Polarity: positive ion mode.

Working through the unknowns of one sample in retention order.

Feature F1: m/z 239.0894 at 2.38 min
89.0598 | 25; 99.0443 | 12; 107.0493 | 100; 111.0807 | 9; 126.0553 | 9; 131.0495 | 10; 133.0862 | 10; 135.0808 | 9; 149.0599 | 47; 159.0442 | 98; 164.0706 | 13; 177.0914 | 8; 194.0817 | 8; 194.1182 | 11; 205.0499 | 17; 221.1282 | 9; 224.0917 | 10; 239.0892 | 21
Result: Best ion formula, uncertain: C10H16NaO5+. Another ion of the same compound would help confirm this. Confidence 0.54.
Annotated peaks: 89.0598 = C4H9O2+; 99.0443 = C5H7O2+; 107.0493 = C7H7O+; 111.0807 = C7H11O+; 131.0495 = C9H7O+; 133.0862 = C6H13O3+; 135.0808 = C9H11O+; 149.0599 = C9H9O2+; 239.0892 = C10H16NaO5+ (precursor)

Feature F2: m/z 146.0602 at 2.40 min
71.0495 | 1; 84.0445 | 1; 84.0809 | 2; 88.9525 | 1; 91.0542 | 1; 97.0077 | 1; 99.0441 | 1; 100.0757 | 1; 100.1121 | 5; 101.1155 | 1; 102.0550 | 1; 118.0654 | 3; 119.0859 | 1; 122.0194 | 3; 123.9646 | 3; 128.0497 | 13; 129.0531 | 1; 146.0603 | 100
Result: Composition C9H8NO+; not identified further.

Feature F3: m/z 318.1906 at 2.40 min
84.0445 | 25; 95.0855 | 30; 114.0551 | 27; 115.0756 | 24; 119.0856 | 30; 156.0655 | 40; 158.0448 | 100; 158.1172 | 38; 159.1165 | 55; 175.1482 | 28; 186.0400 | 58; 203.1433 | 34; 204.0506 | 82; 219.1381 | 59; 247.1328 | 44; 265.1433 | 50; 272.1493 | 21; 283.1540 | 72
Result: Best ion formula, uncertain: C15H28NO6+. This scan alone may not settle the call. Confidence 0.83.
Annotated peaks: 95.0855 = C7H11+; 115.0756 = C6H11O2+; 119.0856 = C9H11+; 156.0655 = C7H10NO3+; 158.0448 = C6H8NO4+; 158.1172 = C8H16NO2+; 159.1165 = C12H15+; 175.1482 = C13H19+; 203.1433 = C14H19O+; 204.0506 = C7H10NO6+; 219.1381 = C14H19O2+; 247.1328 = C15H19O3+; 265.1433 = C15H21O4+; 272.1493 = C13H22NO5+; 283.1540 = C15H23O5+
